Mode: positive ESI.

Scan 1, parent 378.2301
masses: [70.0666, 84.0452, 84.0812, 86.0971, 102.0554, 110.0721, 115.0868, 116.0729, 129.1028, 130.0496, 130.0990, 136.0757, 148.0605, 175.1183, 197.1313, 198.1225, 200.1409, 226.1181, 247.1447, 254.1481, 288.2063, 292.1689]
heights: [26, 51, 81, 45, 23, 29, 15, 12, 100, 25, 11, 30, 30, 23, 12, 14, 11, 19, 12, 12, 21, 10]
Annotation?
By mass alone: 130.0496 C5H8NO3+, 115.0868 C5H11N2O+, 102.0554 C4H8NO2+, 86.0971 C5H12N+, 84.0812 C5H10N+, 84.0452 C4H6NO+. Commonly read as 86.0971 (leucine or isoleucine immonium), 84.0812 (lysine or pipecolate immonium), 84.0452 (glutamate or glutamine fragment), though other structures fit. RT = 3.0 min

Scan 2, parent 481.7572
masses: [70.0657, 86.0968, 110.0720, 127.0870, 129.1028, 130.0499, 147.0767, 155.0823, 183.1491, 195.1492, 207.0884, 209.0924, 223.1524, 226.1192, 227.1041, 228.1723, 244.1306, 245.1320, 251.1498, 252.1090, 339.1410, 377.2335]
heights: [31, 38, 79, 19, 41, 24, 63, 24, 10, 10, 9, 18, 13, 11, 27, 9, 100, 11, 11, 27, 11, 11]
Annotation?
By mass alone: 147.0767 C5H11N2O3+, 130.0499 C5H8NO3+, 86.0968 C5H12N+, 70.0657 C4H8N+. Commonly read as 86.0968 (leucine or isoleucine immonium), 70.0657 (proline immonium), though other structures fit. RT = 3.0 min

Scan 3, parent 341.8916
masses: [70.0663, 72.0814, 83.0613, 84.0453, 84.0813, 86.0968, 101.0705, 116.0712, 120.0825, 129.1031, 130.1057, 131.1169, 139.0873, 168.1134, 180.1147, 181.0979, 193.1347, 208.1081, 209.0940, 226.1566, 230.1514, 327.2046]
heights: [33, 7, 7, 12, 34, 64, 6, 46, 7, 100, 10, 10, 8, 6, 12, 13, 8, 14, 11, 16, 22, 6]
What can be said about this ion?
By mass alone: 139.0873 C7H11N2O+, 129.1031 C6H13N2O+, 116.0712 C5H10NO2+, 101.0705 C4H9N2O+, 86.0968 C5H12N+, 84.0813 C5H10N+, 84.0453 C4H6NO+, 83.0613 C4H7N2+, 72.0814 C4H10N+, 70.0663 C4H8N+. Commonly read as 86.0968 (leucine or isoleucine immonium), 84.0813 (lysine or pipecolate immonium), 70.0663 (proline immonium), though other structures fit. RT = 3.0 min

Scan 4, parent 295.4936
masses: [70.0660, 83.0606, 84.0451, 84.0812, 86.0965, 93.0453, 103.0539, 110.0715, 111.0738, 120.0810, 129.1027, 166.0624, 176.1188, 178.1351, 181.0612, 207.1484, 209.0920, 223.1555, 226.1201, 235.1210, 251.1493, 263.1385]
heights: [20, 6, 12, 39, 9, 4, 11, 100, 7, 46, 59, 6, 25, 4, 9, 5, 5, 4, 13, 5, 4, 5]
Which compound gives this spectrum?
By mass alone: 86.0965 C5H12N+, 84.0812 C5H10N+, 84.0451 C4H6NO+, 83.0606 C4H7N2+, 70.0660 C4H8N+. Commonly read as 84.0812 (lysine or pipecolate immonium), 70.0660 (proline immonium), though other structures fit. RT = 3.0 min

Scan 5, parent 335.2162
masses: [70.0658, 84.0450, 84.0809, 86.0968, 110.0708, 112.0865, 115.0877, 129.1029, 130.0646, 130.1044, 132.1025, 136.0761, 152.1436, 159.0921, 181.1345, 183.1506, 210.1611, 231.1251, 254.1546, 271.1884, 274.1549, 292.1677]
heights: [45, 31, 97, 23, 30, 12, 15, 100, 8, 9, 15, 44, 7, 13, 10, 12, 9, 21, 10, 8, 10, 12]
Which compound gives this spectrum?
By mass alone: 159.0921 C10H11N2+, 152.1436 C10H18N+, 129.1029 C6H13N2O+, 115.0877 C5H11N2O+, 112.0865 C5H10N3+, 110.0708 C5H8N3+, 86.0968 C5H12N+, 84.0809 C5H10N+, 84.0450 C4H6NO+, 70.0658 C4H8N+. Commonly read as 110.0708 (histidine immonium), 86.0968 (leucine or isoleucine immonium), 84.0809 (lysine or pipecolate immonium), though other structures fit. RT = 3.0 min

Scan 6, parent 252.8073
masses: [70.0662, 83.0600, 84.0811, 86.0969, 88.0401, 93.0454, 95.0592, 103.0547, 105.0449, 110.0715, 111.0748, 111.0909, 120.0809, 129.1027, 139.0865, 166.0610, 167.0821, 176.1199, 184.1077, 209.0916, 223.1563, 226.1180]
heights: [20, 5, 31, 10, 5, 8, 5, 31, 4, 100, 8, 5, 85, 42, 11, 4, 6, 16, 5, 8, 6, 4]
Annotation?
Not annotated. RT = 3.1 min

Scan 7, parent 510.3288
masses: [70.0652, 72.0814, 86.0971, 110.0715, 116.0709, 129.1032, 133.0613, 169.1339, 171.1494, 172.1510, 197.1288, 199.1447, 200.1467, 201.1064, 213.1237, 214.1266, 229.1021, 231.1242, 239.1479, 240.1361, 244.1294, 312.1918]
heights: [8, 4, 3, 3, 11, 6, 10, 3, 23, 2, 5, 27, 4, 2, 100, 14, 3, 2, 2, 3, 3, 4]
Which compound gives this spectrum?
Likely CC(C)C(N)C(=O)NC(C(=O)NC(C(=O)N1CCCC1C(=O)N1CCCC1C(=O)O)C(C)C)C(C)C or a close isomer (C25H43N5O6, [M+H]+). Likely class: Polypeptides. RT = 3.1 min.
Assigned peaks: m/z 213.1237 C10H17N2O3+; m/z 199.1447 C10H19N2O2+; m/z 197.1288 C10H17N2O2+; m/z 171.1494 C9H19N2O+; m/z 133.0613 C4H9N2O3+; m/z 129.1032 C6H13N2O+; m/z 116.0709 C5H10NO2+; m/z 70.0652 C4H8N+
Chance of each structure for C25H43N5O6 [M+H]+: CC(C)C(N)C(=O)NC(C(=O)NC(C(=O)N1CCCC1C(=O)N1CCCC1C(=O)O)C(C)C)C(C)C: 0.75; none of these: 0.25

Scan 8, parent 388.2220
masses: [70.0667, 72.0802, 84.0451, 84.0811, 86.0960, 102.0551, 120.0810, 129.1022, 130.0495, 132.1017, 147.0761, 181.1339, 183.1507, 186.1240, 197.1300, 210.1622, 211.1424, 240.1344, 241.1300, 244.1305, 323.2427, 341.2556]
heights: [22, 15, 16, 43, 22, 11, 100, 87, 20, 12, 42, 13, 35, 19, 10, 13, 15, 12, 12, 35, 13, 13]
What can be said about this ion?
By mass alone: 147.0761 C5H11N2O3+, 130.0495 C5H8NO3+, 120.0810 C8H10N+, 102.0551 C4H8NO2+, 86.0960 C5H12N+, 84.0811 C5H10N+, 84.0451 C4H6NO+, 72.0802 C4H10N+. Commonly read as 120.0810 (phenylalanine immonium), 86.0960 (leucine or isoleucine immonium), 84.0811 (lysine or pipecolate immonium), though other structures fit. RT = 3.1 min

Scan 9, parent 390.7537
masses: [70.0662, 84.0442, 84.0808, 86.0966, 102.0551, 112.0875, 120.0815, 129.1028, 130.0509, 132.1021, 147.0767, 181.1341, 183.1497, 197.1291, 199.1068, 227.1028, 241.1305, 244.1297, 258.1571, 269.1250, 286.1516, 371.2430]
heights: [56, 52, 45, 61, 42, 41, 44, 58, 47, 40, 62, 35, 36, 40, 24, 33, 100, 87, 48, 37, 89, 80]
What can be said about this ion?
By mass alone: 147.0767 C5H11N2O3+, 130.0509 C5H8NO3+, 120.0815 C8H10N+, 102.0551 C4H8NO2+, 86.0966 C5H12N+, 84.0808 C5H10N+, 84.0442 C4H6NO+, 70.0662 C4H8N+. Commonly read as 120.0815 (phenylalanine immonium), 86.0966 (leucine or isoleucine immonium), 84.0808 (lysine or pipecolate immonium), though other structures fit. RT = 3.1 min

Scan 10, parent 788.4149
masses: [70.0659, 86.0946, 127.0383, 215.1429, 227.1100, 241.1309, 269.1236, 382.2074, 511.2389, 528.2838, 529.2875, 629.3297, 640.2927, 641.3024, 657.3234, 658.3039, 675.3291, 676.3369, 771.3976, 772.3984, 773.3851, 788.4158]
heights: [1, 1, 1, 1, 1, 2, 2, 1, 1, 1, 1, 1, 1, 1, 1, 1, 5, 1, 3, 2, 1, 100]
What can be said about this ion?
Ion formula probably C33H58N9O13+. RT = 3.1 min.
Assigned peaks: m/z 788.4158 C33H58N9O13+ precursor; m/z 676.3369 C27H48N8O12+•; m/z 675.3291 C27H47N8O12+; m/z 658.3039 C27H44N7O12+; m/z 241.1309 C10H17N4O3+; m/z 215.1429 C15H19O+; m/z 70.0659 C4H8N+

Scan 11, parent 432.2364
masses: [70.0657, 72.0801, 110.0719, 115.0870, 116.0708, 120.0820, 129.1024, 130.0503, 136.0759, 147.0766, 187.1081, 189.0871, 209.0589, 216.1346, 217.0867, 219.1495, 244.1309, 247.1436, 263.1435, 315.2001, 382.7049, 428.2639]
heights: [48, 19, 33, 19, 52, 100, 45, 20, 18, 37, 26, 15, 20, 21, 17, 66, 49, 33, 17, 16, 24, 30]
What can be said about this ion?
By mass alone: 147.0766 C5H11N2O3+, 130.0503 C5H8NO3+, 120.0820 C8H10N+, 116.0708 C5H10NO2+, 115.0870 C5H11N2O+, 72.0801 C4H10N+, 70.0657 C4H8N+. Commonly read as 120.0820 (phenylalanine immonium), 70.0657 (proline immonium), though other structures fit. RT = 3.1 min

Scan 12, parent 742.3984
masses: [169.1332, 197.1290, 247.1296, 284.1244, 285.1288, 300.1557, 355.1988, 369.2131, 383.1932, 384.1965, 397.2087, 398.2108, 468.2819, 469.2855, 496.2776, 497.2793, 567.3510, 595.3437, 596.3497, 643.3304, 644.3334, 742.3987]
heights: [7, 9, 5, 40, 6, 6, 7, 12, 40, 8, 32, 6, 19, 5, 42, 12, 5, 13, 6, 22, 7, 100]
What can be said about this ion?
Tentatively CCC(C)C(NC(=O)C(CCC(=O)O)NC(=O)CNC(=O)C1CCCN1C(=O)C(N)C(C)C)C(=O)NC(C(=O)NC(CCC(=O)O)C(=O)O)C(C)C or a related isomer (C33H55N7O12, [M+H]+). RT = 3.2 min.
Assigned peaks: m/z 742.3987 C33H56N7O12+ precursor; m/z 643.3304 C28H47N6O11+ (loss of C5H9NO); m/z 197.1290 C10H17N2O2+; m/z 169.1332 C9H17N2O+
Chance of each structure for C33H55N7O12 [M+H]+: CCC(C)C(NC(=O)C(CCC(=O)O)NC(=O)CNC(=O)C1CCCN1C(=O)C(N)C(C)C)C(=O)NC(C(=O)NC(CCC(=O)O)C(=O)O)C(C)C: 0.62; CC(C)CC(NC(=O)C(CCC(=O)O)NC(=O)CNC(=O)C1CCCN1C(=O)C(N)C(C)C)C(=O)NC(C(=O)NC(CCC(=O)O)C(=O)O)C(C)C (in silico): 0.03; none of these: 0.35

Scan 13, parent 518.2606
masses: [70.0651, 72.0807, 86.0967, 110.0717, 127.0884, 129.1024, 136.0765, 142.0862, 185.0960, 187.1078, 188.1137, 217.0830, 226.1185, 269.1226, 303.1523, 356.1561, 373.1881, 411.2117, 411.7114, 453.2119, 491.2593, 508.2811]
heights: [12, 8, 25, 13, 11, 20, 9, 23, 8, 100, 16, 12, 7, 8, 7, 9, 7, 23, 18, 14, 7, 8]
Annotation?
By mass alone: 136.0765 C8H10NO+, 86.0967 C5H12N+, 72.0807 C4H10N+, 70.0651 C4H8N+. Commonly read as 86.0967 (leucine or isoleucine immonium), though other structures fit. RT = 3.2 min

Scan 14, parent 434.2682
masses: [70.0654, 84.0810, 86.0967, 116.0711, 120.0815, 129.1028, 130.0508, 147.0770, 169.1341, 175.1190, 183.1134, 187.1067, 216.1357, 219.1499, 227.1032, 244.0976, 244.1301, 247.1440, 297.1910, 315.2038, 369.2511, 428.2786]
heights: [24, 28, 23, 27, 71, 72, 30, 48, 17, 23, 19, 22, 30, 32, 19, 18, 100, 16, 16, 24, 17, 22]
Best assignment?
By mass alone: 130.0508 C5H8NO3+, 129.1028 C6H13N2O+, 120.0815 C8H10N+, 116.0711 C5H10NO2+, 86.0967 C5H12N+, 84.0810 C5H10N+, 70.0654 C4H8N+. Commonly read as 120.0815 (phenylalanine immonium), 86.0967 (leucine or isoleucine immonium), 84.0810 (lysine or pipecolate immonium), though other structures fit. RT = 3.2 min

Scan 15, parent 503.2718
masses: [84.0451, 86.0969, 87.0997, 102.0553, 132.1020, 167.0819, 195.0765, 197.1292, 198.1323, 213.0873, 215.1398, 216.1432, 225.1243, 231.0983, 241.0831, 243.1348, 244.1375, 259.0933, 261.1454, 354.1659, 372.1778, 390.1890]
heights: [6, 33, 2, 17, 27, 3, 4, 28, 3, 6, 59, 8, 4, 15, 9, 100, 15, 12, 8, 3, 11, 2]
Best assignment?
Tentatively CC(C)CC(N)C(=O)NC(CCC(=O)O)C(=O)NC(CCC(=O)O)C(=O)NC(CC(C)C)C(=O)O or a related isomer (C22H38N4O9, [M+H]+). Likely class: Polypeptides. RT = 3.2 min.
Assigned peaks: m/z 372.1778 C16H26N3O7+; m/z 261.1454 C11H21N2O5+; m/z 259.0933 C10H15N2O6+; m/z 243.1348 C11H19N2O4+; m/z 241.0831 C10H13N2O5+; m/z 231.0983 C9H15N2O5+; m/z 215.1398 C10H19N2O3+; m/z 213.0873 C9H13N2O4+; m/z 197.1292 C10H17N2O2+; m/z 195.0765 C9H11N2O3+; m/z 132.1020 C6H14NO2+; m/z 102.0553 C4H8NO2+; m/z 86.0969 C5H12N+; m/z 84.0451 C4H6NO+
Chance of each structure for C22H38N4O9 [M+H]+: CC(C)CC(N)C(=O)NC(CCC(=O)O)C(=O)NC(CCC(=O)O)C(=O)NC(CC(C)C)C(=O)O: 0.34; none of these: 0.66

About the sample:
Source given for the study: food metagenome
Instrument: maXis
Preparation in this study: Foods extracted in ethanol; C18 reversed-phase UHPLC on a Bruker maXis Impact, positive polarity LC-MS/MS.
Sample: extract: ethanol; dose: 10x dilution; material: food; method: C18 RP-UHPLC, positive mode, maXis Impact
Project: FOOD Project - Plate 1
